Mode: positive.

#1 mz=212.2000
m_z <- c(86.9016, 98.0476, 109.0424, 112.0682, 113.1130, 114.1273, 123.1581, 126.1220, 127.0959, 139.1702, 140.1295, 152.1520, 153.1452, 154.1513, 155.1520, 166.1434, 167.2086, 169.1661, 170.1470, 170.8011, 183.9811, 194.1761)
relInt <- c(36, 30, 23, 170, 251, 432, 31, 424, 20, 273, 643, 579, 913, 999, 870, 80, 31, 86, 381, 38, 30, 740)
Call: Ion formula probably C13H26NO+. Some main peaks are unassigned, so the spectrum may be mixed. Observed at 5221 s.

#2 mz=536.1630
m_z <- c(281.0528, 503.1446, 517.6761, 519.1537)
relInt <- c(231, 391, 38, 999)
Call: Reads as siloxane background ion. A better scan would help confirm this. (p = 0.93). Observed at 5224 s.

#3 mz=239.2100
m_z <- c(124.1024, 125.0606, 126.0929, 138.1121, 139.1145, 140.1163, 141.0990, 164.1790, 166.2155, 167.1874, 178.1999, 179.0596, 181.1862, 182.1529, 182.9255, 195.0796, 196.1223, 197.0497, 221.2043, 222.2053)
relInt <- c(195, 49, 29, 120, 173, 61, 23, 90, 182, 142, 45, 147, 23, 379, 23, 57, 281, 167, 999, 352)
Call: Composition C14H27N2O+; not identified further. A better scan would help confirm this. Some main peaks are unassigned, so the spectrum may be mixed. Observed at 5236 s.

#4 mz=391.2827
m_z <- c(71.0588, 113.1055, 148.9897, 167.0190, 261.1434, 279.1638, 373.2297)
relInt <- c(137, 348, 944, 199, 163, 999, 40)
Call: Ion formula probably C24H39O4+. Some main peaks are unassigned, so the spectrum may be mixed. Observed at 5239 s.

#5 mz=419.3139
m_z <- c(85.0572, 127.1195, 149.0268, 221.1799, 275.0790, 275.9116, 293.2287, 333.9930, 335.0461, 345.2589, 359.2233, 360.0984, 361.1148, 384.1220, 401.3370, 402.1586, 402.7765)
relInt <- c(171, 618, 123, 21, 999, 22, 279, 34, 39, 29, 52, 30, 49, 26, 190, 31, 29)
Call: Ion formula probably C26H43O4+. A better scan would help confirm this. Some main peaks are unassigned, so the spectrum may be mixed. Observed at 5241 s.

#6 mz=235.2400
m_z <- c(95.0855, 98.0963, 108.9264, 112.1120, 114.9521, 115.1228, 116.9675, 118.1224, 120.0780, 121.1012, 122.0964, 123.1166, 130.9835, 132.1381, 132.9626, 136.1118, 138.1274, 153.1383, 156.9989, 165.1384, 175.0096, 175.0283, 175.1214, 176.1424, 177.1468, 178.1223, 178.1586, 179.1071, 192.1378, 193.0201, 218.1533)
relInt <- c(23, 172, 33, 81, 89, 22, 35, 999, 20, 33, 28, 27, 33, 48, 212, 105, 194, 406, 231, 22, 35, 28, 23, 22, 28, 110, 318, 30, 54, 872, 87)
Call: Possibly a dimer of the ion at 118.1224. No confident formula. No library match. Observed at 5251 s.

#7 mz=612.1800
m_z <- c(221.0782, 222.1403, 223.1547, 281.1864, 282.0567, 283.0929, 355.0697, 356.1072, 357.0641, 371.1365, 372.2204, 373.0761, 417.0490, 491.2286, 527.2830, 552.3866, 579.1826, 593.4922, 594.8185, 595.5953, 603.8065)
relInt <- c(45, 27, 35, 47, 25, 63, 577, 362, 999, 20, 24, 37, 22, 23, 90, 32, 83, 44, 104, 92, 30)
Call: Reads as siloxane background ion. A better scan would help confirm this. (p = 0.93). Observed at 5262 s.

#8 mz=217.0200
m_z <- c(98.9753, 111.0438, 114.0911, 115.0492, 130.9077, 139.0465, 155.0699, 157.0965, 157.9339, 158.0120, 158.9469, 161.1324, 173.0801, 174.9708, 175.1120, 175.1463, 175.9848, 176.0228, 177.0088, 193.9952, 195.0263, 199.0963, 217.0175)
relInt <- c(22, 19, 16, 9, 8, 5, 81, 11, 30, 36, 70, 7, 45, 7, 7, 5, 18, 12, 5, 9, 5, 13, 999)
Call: No confident formula. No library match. Observed at 5265 s.

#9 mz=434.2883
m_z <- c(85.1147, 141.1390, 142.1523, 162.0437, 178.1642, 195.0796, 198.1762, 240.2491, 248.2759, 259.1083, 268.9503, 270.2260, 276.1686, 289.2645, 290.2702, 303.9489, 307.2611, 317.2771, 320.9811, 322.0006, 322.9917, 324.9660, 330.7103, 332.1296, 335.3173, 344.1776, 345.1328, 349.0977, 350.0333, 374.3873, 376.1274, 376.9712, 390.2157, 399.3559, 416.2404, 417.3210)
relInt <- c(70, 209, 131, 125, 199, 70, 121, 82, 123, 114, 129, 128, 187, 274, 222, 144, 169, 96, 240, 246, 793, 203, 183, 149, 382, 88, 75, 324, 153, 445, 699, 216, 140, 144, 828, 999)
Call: Ion formula probably C25H40NO5+. Some main peaks are unassigned, so the spectrum may be mixed. Observed at 5268 s.

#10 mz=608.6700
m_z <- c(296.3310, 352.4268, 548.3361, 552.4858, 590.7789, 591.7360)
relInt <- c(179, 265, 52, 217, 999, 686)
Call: Reads as inorganic or metal-containing ion. A better scan would help confirm this. (p = 0.76). Observed at 5278 s.

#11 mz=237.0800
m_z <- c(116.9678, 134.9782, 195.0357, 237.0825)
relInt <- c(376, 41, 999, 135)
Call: Reads as calcium adduct ion (CaC8H21O3S+). (p = 0.93). Observed at 5297 s.

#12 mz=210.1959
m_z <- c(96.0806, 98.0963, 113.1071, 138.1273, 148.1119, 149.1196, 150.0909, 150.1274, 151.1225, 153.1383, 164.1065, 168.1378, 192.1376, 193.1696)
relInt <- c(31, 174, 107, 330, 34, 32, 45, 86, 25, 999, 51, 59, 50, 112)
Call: C12H24N3+; most likely C12H23N3 as [M+H]+. No structure assigned. (p = 0.85). Observed at 5303 s.
Assigned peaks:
  98.0963 C6H12N+ (loss of C6H12N2)
  113.1071 C6H13N2+ (loss of C6H11N)
  138.1273 C9H16N+ (loss of C3H8N2)
  150.1274 C10H16N+ (loss of C2H8N2)
  153.1383 C9H17N2+ (loss of C3H7N)
  193.1696 C12H21N2+ (loss of NH3)

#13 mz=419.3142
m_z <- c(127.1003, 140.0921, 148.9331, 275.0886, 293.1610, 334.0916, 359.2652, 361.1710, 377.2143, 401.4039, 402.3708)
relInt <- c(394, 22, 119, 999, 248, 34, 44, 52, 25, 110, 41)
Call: Ion formula probably C26H43O4+. A better scan would help confirm this. Some main peaks are unassigned, so the spectrum may be mixed. Observed at 5306 s.

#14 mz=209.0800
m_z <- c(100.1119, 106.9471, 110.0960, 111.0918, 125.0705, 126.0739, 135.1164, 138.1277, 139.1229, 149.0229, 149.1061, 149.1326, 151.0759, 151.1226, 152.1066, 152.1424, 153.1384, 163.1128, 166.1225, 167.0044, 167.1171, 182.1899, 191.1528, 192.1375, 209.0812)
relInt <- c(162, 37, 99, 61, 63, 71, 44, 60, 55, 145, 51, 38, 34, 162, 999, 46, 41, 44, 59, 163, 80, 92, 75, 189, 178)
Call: Ion formula probably C11H13O4+. A better scan would help confirm this. Observed at 5307 s.

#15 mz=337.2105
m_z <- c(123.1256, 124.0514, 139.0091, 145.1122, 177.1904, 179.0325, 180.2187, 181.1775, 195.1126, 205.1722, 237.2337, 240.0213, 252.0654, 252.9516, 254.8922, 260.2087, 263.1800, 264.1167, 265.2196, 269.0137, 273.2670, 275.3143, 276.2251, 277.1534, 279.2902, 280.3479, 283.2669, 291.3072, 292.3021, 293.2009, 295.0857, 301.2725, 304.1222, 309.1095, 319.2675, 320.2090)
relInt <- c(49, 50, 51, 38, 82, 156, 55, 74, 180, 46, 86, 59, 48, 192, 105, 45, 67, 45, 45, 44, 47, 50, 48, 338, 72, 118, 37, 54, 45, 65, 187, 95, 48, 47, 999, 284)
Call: Ion formula probably C18H29N2O4+. Some main peaks are unassigned, so the spectrum may be mixed. Observed at 5315 s.

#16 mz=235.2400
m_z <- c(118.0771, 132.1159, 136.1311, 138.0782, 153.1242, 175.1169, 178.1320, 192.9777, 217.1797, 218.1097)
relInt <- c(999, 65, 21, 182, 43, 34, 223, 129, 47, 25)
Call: Tentative formulas, best first: C17H31+ 0.17. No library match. Observed at 5317 s.

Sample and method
Sample origin: Homo sapiens
Instrument: LTQ Orbitrap Velos
Treatment: mock infection
Method: lipidomics, positive mode, LTQ Orbitrap Velos, HSS T3 column
Material: primary human airway epithelial cells
Extract: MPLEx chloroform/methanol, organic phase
Time: 12 h
Dataset: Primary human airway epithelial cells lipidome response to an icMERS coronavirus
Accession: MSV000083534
